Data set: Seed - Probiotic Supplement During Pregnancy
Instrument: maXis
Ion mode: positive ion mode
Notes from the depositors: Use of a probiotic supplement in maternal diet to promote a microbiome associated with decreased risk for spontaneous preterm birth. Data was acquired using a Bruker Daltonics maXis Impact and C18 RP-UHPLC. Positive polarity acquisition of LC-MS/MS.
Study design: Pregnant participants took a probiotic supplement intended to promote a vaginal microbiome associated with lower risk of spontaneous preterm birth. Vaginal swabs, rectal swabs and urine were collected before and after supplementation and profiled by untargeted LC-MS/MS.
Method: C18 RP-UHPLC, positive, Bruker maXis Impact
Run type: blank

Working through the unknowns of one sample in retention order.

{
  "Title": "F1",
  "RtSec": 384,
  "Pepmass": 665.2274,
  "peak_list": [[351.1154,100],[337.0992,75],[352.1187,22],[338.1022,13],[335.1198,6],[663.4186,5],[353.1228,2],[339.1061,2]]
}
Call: Ranked ion formulas (unconfirmed): C28H41O18+ (score 0.28, explains 94%); C35H37O13+ (score 0.15, explains 94%).

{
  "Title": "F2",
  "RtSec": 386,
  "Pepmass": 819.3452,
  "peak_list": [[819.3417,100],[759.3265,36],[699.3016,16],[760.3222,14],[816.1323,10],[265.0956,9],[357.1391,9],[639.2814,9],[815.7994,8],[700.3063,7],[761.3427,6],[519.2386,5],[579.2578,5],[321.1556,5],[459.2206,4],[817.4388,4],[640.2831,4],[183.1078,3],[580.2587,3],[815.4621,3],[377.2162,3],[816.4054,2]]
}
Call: Precursor loses C2H4O2 to 759.3265, C6H12O6 to 639.2814.

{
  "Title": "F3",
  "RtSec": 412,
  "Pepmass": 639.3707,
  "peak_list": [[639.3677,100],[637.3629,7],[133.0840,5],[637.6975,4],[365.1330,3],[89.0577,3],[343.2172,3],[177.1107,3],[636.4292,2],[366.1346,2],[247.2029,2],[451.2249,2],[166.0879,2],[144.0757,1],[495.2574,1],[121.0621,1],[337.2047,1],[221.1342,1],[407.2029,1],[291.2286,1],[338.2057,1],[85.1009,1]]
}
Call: By mass alone: 85.1009 C6H13+.

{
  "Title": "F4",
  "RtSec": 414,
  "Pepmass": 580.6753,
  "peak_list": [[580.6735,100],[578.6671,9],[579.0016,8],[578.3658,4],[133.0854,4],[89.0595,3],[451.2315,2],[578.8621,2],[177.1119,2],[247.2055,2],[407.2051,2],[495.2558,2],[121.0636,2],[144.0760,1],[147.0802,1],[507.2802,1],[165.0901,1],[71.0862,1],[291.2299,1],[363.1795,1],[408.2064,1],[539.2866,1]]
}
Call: By mass alone: 89.0595 C4H9O2+, 71.0862 C5H11+. Possible markers: 89.0595 (polyethylene glycol unit).

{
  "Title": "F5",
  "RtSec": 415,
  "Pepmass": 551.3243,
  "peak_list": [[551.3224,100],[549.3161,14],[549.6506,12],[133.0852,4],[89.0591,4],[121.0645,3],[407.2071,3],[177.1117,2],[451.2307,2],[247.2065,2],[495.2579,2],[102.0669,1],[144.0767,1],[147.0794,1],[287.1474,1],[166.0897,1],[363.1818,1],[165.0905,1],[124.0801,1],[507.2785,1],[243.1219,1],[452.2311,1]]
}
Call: Precursor loses C4H8 to 495.2579. By mass alone: 89.0591 C4H9O2+. Possible markers: 89.0591 (polyethylene glycol unit).

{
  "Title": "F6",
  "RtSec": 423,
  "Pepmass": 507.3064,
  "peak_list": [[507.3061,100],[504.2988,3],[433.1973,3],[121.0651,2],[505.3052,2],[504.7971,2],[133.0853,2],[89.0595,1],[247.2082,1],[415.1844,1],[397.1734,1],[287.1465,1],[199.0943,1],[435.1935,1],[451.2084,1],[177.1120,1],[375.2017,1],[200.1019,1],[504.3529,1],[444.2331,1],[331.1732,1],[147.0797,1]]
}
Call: By mass alone: 89.0595 C4H9O2+. Possible markers: 89.0595 (polyethylene glycol unit).

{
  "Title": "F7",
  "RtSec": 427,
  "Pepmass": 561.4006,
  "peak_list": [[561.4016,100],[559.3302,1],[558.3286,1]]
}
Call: Ion formula probably C28H58NaO9+. A better scan would help confirm this.

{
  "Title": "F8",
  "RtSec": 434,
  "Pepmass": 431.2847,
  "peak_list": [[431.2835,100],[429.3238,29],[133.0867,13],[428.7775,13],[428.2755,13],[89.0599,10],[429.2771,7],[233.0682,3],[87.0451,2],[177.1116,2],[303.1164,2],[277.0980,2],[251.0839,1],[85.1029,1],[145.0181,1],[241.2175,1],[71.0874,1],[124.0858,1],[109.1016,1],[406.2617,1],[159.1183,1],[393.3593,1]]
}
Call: By mass alone: 89.0599 C4H9O2+, 87.0451 C4H7O2+. Possible markers: 89.0599 (polyethylene glycol unit).

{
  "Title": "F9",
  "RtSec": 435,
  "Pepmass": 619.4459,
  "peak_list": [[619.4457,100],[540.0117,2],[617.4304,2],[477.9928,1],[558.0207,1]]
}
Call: Ion formula probably C31H64NaO10+. This ion alone may not settle the call.

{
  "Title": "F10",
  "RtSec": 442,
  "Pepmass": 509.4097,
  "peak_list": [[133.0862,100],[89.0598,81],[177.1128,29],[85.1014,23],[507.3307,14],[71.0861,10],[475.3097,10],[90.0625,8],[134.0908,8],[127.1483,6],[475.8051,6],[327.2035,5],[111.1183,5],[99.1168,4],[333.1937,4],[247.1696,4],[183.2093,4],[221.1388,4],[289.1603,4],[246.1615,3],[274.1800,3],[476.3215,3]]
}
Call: C27H57O8+; most likely C27H56O8 as [M+H]+. No structure assigned. Likely class: Organooxygen compounds. A better scan would help confirm this. Confidence 0.86.
Chance of each structure for C27H56O8 [M+H]+: CCCCCCCCCCCCCOCCOCCOCCOCCOCCOCCOCCO, p=0.10; CC(C)CCCCCCCCCCOCCOCCOCCOCCOCCOCCOCCO, p=0.08; none of these, p=0.82

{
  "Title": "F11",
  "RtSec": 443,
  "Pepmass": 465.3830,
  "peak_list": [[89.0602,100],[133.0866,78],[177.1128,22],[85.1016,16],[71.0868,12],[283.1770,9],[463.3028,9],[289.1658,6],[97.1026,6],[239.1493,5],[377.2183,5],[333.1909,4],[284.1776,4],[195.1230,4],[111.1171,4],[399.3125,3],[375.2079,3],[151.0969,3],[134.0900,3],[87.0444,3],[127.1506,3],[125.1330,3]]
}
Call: [M+H]+ of C25H52O7; a weak lead is CCCCCCCCCCCCCOCCOCCOCCOCCOCCOCCO or something close to it. Likely class: Organooxygen compounds. Confidence 0.50.
Chance of each structure for C25H52O7 [M+H]+: CCCCCCCCCCCCCOCCOCCOCCOCCOCCOCCO, p=0.42; CC(C)CCCCCCCCCCOCCOCCOCCOCCOCCOCCO, p=0.05; none of these, p=0.53

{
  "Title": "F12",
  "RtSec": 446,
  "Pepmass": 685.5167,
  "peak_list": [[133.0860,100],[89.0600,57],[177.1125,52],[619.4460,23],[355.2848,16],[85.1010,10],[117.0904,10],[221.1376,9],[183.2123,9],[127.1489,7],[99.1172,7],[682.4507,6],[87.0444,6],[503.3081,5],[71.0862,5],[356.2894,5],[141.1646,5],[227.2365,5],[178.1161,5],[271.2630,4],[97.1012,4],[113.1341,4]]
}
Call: Peaks explained: 177.1125 C8H17O4+, 133.0860 C6H13O3+, 89.0600 C4H9O2+. C35H73O12+; most likely C35H72O12 as [M+H]+. No structure assigned. Confidence 0.89.
Chance of each structure for C35H72O12 [M+H]+: CCCCCCCCCCCCCOCCOCCOCCOCCOCCOCCOCCOCCOCCOCCOCCO, p=0.42; CC(C)CCCCCCCCCCOCCOCCOCCOCCOCCOCCOCCOCCOCCOCCOCCO, p=0.05; none of these, p=0.53

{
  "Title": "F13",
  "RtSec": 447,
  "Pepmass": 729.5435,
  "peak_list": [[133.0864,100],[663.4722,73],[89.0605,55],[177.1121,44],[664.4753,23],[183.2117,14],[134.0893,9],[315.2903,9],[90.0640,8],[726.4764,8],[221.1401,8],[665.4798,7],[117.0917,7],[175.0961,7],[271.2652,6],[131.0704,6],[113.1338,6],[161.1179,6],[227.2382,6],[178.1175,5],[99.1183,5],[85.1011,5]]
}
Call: Ion formula probably C37H77O13+. A better scan would help confirm this. Confidence 0.65.
Chance of each structure for C37H76O13 [M+H]+: CCCCCCCCCCCCCOCCOCCOCCOCCOCCOCCOCCOCCOCCOCCOCCOCCO, p=0.18; none of these, p=0.82

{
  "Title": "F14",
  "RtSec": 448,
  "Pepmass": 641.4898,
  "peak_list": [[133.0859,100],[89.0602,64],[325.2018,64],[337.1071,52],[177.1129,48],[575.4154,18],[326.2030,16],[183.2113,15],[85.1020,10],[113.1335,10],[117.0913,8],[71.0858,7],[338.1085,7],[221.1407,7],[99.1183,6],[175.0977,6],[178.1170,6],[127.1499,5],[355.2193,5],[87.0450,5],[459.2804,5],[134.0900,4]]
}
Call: Fragments: 133.0859 C6H13O3+, 89.0602 C4H9O2+. [M+H]+ of C33H68O11; a weak lead is C13-Alcohol-10-ethoxylate, CCCCCCCCCCCCCOCCOCCOCCOCCOCCOCCOCCOCCOCCOCCO or something close to it. Likely class: Organooxygen compounds. Confidence 0.50.
Chance of each structure for C33H68O11 [M+H]+: C13-Alcohol-10-ethoxylate, CCCCCCCCCCCCCOCCOCCOCCOCCOCCOCCOCCOCCOCCOCCO, p=0.30; none of these, p=0.70

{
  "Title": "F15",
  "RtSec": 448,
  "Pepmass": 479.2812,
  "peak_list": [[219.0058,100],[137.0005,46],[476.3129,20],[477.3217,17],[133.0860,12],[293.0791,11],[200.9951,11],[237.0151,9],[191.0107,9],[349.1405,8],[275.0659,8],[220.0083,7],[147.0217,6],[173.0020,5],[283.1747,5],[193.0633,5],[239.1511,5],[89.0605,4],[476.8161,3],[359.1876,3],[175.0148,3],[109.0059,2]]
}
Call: Ranked ion formulas (unconfirmed): C23H44O8P+ (score 0.11, explains 80%).

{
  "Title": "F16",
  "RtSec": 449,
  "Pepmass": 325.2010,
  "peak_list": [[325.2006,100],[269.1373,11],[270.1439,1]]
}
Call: Precursor loses C4H8 to 269.1373. C16H30NaO5+; most likely C16H30O5 as [M+Na]+. No structure assigned. This ion alone may not settle the call. Confidence 0.85.

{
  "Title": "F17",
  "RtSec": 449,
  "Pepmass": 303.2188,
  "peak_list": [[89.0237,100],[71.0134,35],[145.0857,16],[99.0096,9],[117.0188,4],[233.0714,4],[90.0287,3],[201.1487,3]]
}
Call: C16H31O5+; most likely C16H30O5 as [M+H]+. No structure assigned. A better scan would help confirm this. Confidence 0.78.
Chance of each structure for C16H30O5 [M+H]+: dibutyl 2-butoxybutanedioate, CCCCOC(=O)CC(OCCCC)C(=O)OCCCC, p=0.42; bis(2-methylpropyl) 2-(2-methylpropoxy)butanedioate, CC(C)COC(=O)CC(OCC(C)C)C(=O)OCC(C)C, p=0.07; none of these, p=0.51

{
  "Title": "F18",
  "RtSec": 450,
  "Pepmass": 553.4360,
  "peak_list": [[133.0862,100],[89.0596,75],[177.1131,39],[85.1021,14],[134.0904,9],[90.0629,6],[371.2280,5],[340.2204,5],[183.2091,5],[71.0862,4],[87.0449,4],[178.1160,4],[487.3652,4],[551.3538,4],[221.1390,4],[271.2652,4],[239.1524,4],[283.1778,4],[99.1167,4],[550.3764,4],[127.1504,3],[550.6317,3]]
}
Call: C29H61O9+; most likely C29H60O9 as [M+H]+. No structure assigned. A better scan would help confirm this. Confidence 0.75.
Chance of each structure for C29H60O9 [M+H]+: CCCCCCCCCCCCCOCCOCCOCCOCCOCCOCCOCCOCCO, p=0.26; CC(C)CCCCCCCCCCOCCOCCOCCOCCOCCOCCOCCOCCO, p=0.03; none of these, p=0.71

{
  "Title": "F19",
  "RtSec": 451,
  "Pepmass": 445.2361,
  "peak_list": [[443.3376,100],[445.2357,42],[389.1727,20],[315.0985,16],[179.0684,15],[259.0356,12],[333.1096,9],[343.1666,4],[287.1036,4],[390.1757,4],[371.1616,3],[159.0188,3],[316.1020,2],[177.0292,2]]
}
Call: Precursor loses C4H8 to 389.1727. Ion formula probably C20H39NaO7P+. A better scan would help confirm this.

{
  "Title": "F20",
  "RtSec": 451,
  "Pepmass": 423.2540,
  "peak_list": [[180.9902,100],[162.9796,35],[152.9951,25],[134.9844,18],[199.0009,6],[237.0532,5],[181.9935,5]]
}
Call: [M+H]+ of C20H39O7P; best candidate, uncertain: dibutyl 2-dibutoxyphosphorylbutanedioate, CCCCOC(=O)CC(C(=O)OCCCC)P(=O)(OCCCC)OCCCC. A better scan would help confirm this. Confidence 0.57.
Chance of each structure for C20H39O7P [M+H]+: dibutyl 2-dibutoxyphosphorylbutanedioate, CCCCOC(=O)CC(C(=O)OCCCC)P(=O)(OCCCC)OCCCC, p=0.57; none of these, p=0.43

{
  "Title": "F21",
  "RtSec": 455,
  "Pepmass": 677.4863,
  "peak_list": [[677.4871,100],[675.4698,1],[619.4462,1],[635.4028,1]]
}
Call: Ion formula probably C35H70N2O8P+. A better scan would help confirm this.

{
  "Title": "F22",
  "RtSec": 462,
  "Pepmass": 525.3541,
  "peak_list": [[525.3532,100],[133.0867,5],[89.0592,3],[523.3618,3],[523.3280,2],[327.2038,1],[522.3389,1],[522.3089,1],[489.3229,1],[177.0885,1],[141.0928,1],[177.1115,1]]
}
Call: By mass alone: 141.0928 C8H13O2+, 89.0592 C4H9O2+. Possible markers: 89.0592 (polyethylene glycol unit).
